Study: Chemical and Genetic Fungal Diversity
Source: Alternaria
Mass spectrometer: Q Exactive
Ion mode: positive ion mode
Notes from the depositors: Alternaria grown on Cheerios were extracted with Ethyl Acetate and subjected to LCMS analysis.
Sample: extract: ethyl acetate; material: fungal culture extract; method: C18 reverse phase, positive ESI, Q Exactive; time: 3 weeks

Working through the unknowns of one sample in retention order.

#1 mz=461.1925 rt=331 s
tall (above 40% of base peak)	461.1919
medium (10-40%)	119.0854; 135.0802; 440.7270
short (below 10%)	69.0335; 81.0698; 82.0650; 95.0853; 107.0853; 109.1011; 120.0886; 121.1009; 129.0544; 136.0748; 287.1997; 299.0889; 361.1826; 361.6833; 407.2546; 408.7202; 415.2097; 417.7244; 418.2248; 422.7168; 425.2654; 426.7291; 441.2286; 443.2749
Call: Likely formula C26H30O6 ([M+Na]+, ion C26H30NaO6+). Another ion of the same compound would help confirm this. (p = 0.85).
Peak assignments: 461.1919 C26H30NaO6+ (precursor) | 299.0889 C15H16NaO5+ | 287.1997 C19H27O2+ | 135.0802 C9H11O+ | 121.1009 C9H13+ | 119.0854 C9H11+ | 109.1011 C8H13+ | 107.0853 C8H11+ | 95.0853 C7H11+ | 81.0698 C6H9+ | 69.0335 C4H5O+

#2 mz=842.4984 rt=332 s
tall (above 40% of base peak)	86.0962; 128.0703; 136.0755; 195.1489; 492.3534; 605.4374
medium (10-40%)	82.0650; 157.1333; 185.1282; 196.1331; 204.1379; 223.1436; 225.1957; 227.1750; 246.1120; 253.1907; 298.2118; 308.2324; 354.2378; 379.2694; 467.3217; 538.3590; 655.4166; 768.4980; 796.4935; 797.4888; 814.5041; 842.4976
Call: Mass differences fit CO to 814.5041, CH2O2 to 796.4935, C2H2O3 to 768.4980. Low-mass fragments fit 157.1333 C8H17N2O+, 136.0755 C8H10NO+, 128.0703 C6H10NO2+, 86.0962 C5H12N+, 82.0650 C5H8N+. Commonly read as 136.0755 (tyrosine immonium), 86.0962 (leucine or isoleucine immonium), though other structures fit. No confident formula. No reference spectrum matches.

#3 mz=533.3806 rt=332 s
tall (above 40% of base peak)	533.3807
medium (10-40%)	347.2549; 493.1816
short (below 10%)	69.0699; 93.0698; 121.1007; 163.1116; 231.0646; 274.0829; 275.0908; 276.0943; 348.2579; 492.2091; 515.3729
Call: Likely formula C30H54O6 ([M+Na]+, ion C30H54NaO6+). This scan alone may not settle the call. (p = 0.90).
Peak assignments: 533.3807 C30H54NaO6+ (precursor) | 347.2549 C20H36NaO3+ | 69.0699 C5H9+

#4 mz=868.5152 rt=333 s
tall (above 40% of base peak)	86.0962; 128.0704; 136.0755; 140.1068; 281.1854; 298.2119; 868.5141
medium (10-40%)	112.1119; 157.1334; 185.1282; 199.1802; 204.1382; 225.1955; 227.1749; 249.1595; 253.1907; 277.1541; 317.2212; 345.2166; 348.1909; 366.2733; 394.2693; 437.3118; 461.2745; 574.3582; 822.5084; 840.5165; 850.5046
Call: Mass differences fit H2O to 850.5046, CH2O2 to 822.5084. Low-mass fragments fit 157.1334 C8H17N2O+, 140.1068 C8H14NO+, 136.0755 C8H10NO+, 128.0704 C6H10NO2+, 112.1119 C7H14N+, 86.0962 C5H12N+. Commonly read as 136.0755 (tyrosine immonium), 86.0962 (leucine or isoleucine immonium), though other structures fit. No confident formula. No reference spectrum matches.

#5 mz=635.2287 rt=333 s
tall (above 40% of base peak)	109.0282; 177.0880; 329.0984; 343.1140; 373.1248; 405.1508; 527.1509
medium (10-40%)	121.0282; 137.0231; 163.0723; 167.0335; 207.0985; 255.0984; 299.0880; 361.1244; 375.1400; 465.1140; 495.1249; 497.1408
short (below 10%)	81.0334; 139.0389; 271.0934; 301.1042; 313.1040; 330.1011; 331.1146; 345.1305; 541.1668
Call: Low-mass fragments fit 139.0389 C7H7O3+, 109.0282 C6H5O2+, 81.0334 C5H5O+. No confident formula. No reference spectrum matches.

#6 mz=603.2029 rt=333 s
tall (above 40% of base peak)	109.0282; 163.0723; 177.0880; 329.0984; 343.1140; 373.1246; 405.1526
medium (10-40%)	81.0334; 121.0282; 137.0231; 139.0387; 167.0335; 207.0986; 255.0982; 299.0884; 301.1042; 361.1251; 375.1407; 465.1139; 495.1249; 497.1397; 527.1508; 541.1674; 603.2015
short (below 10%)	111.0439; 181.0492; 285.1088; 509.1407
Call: Low-mass fragments fit 139.0387 C7H7O3+, 111.0439 C6H7O2+, 109.0282 C6H5O2+, 81.0334 C5H5O+. No confident formula. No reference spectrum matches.

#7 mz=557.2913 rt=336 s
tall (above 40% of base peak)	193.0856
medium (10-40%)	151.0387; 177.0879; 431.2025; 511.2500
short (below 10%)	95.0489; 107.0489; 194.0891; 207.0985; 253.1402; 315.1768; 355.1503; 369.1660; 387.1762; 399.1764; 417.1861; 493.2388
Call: Mass differences fit C2H6O to 511.2500. Low-mass fragments fit 107.0489 C7H7O+, 95.0489 C6H7O+. No confident formula. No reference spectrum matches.

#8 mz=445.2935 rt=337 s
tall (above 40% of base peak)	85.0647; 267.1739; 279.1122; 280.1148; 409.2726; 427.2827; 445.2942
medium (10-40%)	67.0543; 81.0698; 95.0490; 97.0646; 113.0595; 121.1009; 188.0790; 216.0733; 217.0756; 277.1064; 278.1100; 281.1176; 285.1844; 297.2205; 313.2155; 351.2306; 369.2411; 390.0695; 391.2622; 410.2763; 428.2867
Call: Likely formula C27H40O5 ([M+H]+, ion C27H41O5+). (p = 0.78).
Peak assignments: 445.2942 C27H41O5+ (precursor) | 427.2827 C27H39O4+ | 409.2726 C27H37O3+ | 391.2622 C27H35O2+ | 369.2411 C24H33O3+ | 351.2306 C24H31O2+ | 313.2155 C21H29O2+ | 297.2205 C21H29O+ | 285.1844 C19H25O2+ | 277.1064 C15H17O5+ | 267.1739 C19H23O+ | 121.1009 C9H13+ | 113.0595 C6H9O2+ | 97.0646 C6H9O+ | 95.0490 C6H7O+ | 85.0647 C5H9O+ | 81.0698 C6H9+ | 67.0543 C5H7+

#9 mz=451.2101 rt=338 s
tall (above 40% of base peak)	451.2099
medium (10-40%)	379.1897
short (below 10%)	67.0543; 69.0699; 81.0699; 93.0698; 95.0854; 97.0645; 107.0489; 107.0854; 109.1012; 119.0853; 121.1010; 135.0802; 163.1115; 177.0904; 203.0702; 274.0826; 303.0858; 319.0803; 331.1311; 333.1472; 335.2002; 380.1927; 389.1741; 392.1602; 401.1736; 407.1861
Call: Probably not a sample metabolite as such: calcium adduct ion, CaC18H38N3O5Cl+. (p = 0.53)

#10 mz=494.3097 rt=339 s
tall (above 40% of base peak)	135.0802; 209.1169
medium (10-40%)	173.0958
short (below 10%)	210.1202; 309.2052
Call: [M+NH4]+ of C27H40O7, probably CCCCOCCOCC(O)COc1ccc(C(C)(C)c2ccc(OCC(O)CO)cc2)cc1. Likely class: Benzene and substituted derivatives. (p = 0.78).
Chance of each structure for C27H40O7 [M+NH4]+: 0.78 CCCCOCCOCC(O)COc1ccc(C(C)(C)c2ccc(OCC(O)CO)cc2)cc1 | 0.22 something else
Peak assignments: 309.2052 C18H29O4+ | 209.1169 C12H17O3+ | 173.0958 C12H13O+ | 135.0802 C9H11O+

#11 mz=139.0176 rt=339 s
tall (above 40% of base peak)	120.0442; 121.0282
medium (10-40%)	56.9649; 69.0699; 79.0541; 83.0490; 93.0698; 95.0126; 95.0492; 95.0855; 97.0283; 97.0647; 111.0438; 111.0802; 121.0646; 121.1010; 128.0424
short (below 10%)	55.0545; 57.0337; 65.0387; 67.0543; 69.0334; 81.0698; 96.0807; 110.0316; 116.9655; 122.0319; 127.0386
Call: Probably not a sample metabolite as such: calcium adduct ion, CaC4H7N2O+. This scan alone may not settle the call. (p = 0.77)

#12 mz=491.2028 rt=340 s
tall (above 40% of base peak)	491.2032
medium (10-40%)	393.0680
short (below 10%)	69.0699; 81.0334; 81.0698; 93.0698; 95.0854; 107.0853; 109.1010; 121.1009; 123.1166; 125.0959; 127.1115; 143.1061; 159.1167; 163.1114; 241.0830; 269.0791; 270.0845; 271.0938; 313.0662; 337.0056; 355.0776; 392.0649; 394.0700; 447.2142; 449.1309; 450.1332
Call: Likely formula C27H32O7 ([M+Na]+, ion C27H32NaO7+). Another ion of the same compound would help confirm this. (p = 0.72).
Peak assignments: 491.2032 C27H32NaO7+ (precursor) | 447.2142 C26H32NaO5+ | 355.0776 C17H16NaO7+ | 271.0938 C14H16NaO4+ | 241.0830 C13H14NaO3+ | 163.1114 C11H15O+ | 159.1167 C12H15+ | 143.1061 C8H15O2+ | 127.1115 C8H15O+ | 125.0959 C8H13O+ | 123.1166 C9H15+ | 121.1009 C9H13+ | 109.1010 C8H13+ | 107.0853 C8H11+ | 95.0854 C7H11+ | 93.0698 C7H9+ | 81.0698 C6H9+ | 81.0334 C5H5O+ | 69.0699 C5H9+

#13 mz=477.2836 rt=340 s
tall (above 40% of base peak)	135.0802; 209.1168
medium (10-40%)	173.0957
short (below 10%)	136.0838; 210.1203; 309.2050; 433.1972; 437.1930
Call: [M+H]+ of C27H40O7, probably CCCCOCCOCC(O)COc1ccc(C(C)(C)c2ccc(OCC(O)CO)cc2)cc1. Likely class: Benzene and substituted derivatives. (p = 0.74).
Chance of each structure for C27H40O7 [M+H]+: 0.74 CCCCOCCOCC(O)COc1ccc(C(C)(C)c2ccc(OCC(O)CO)cc2)cc1 | 0.26 something else
Peak assignments: 209.1168 C12H17O3+ | 173.0957 C12H13O+ | 135.0802 C9H11O+

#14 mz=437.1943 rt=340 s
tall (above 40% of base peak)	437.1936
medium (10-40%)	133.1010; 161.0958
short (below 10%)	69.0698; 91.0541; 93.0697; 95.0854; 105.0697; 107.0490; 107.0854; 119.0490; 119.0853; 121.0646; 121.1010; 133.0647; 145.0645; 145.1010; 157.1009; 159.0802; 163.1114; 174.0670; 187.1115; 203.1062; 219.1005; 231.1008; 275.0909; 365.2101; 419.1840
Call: Best ion formula, uncertain: C26H29O6+. May be an in-source fragment. (p = 0.83).
Peak assignments: 437.1936 C26H29O6+ (precursor) | 419.1840 C26H27O5+ | 365.2101 C24H29O3+ | 275.0909 C15H15O5+ | 231.1008 C14H15O3+ | 219.1005 C13H15O3+ | 203.1062 C13H15O2+ | 187.1115 C13H15O+ | 174.0670 C11H10O2+• | 163.1114 C11H15O+ | 161.0958 C11H13O+ | 159.0802 C11H11O+ | 157.1009 C12H13+ | 145.1010 C11H13+ | 145.0645 C10H9O+ | 133.1010 C10H13+ | 133.0647 C9H9O+ | 121.1010 C9H13+ | 121.0646 C8H9O+ | 119.0853 C9H11+ | 119.0490 C8H7O+ | 107.0854 C8H11+ | 107.0490 C7H7O+ | 105.0697 C8H9+ | 95.0854 C7H11+ | 93.0697 C7H9+ | 91.0541 C7H7+ | 69.0698 C5H9+

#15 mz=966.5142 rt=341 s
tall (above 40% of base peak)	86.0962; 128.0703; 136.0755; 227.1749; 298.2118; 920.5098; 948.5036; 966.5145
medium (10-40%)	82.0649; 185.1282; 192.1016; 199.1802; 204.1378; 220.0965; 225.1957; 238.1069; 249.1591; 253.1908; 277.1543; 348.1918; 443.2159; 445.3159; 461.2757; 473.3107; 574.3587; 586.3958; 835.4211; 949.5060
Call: Mass differences fit H2O to 948.5036, CH2O2 to 920.5098. Low-mass fragments fit 136.0755 C8H10NO+, 128.0703 C6H10NO2+, 86.0962 C5H12N+, 82.0649 C5H8N+. Commonly read as 136.0755 (tyrosine immonium), 86.0962 (leucine or isoleucine immonium), though other structures fit. No confident formula. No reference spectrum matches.

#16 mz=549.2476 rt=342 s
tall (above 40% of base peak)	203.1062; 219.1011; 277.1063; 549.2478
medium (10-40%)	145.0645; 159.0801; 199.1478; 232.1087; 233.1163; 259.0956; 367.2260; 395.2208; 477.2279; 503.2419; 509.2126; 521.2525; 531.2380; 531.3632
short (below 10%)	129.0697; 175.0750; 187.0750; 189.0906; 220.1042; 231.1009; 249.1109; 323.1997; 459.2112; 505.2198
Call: Mass differences fit H2O to 531.2380, CO to 521.2525, CH2O2 to 503.2419. Formula candidates: C32H37O8+ (91% of fragment height). Assuming C32H37O8+: main product ions: 531.2380 C32H35O7+, 521.2525 C31H37O7+, 505.2198 C30H33O7+, 503.2419 C31H35O6+, 477.2279 C29H33O6+, 395.2208 C25H31O4+, 367.2260 C24H31O3+, 323.1997 C22H27O2+, 277.1063 C15H17O5+, 259.0956 C15H15O4+, 249.1109 C14H17O4+, 233.1163 C14H17O3+, 231.1009 C14H15O3+, 219.1011 C13H15O3+, 203.1062 C13H15O2+, 199.1478 C15H19+, 189.0906 C12H13O2+, 187.0750 C12H11O2+, 175.0750 C11H11O2+, 159.0801 C11H11O+, 145.0645 C10H9O+, 129.0697 C10H9+. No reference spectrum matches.

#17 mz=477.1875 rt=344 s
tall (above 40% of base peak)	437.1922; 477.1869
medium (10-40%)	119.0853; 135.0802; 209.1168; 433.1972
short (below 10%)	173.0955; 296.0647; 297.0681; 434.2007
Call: Best ion formula, uncertain: C26H30NaO7+. (p = 0.60).
Peak assignments: 477.1869 C26H30NaO7+ (precursor) | 433.1972 C25H30NaO5+ | 209.1168 C12H17O3+ | 173.0955 C12H13O+ | 135.0802 C9H11O+ | 119.0853 C9H11+

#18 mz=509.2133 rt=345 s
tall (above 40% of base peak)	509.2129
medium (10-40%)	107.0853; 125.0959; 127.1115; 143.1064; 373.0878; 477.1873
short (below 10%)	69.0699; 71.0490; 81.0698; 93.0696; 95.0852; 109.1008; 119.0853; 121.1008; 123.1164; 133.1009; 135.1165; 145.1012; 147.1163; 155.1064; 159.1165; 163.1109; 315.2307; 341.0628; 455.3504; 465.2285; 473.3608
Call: Best ion formula, uncertain: C27H34NaO8+. (p = 0.83).
Peak assignments: 509.2129 C27H34NaO8+ (precursor) | 477.1873 C26H30NaO7+ | 373.0878 C17H18NaO8+ | 341.0628 C16H14NaO7+ | 315.2307 C21H31O2+ | 163.1109 C11H15O+ | 159.1165 C12H15+ | 155.1064 C9H15O2+ | 147.1163 C11H15+ | 145.1012 C11H13+ | 143.1064 C8H15O2+ | 135.1165 C10H15+ | 133.1009 C10H13+ | 127.1115 C8H15O+ | 125.0959 C8H13O+ | 123.1164 C9H15+ | 121.1008 C9H13+ | 119.0853 C9H11+ | 109.1008 C8H13+ | 107.0853 C8H11+ | 95.0852 C7H11+ | 93.0696 C7H9+ | 81.0698 C6H9+ | 71.0490 C4H7O+ | 69.0699 C5H9+

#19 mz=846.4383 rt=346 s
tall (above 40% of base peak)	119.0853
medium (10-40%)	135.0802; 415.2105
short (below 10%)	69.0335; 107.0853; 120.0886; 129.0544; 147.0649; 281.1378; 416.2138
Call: Tentatively Dimethyldibenzylidene sorbitol, Cc1ccc(C2OC3COC(c4ccc(C)c(C)c4)OC3C(C(O)CO)O2)cc1C or a related isomer (C24H30O6, [2M+NH4]+). Another ion of the same compound would help confirm this. (p = 0.54).
Peak assignments: 415.2105 C24H31O6+ | 281.1378 C15H21O5+ | 135.0802 C9H11O+ | 119.0853 C9H11+
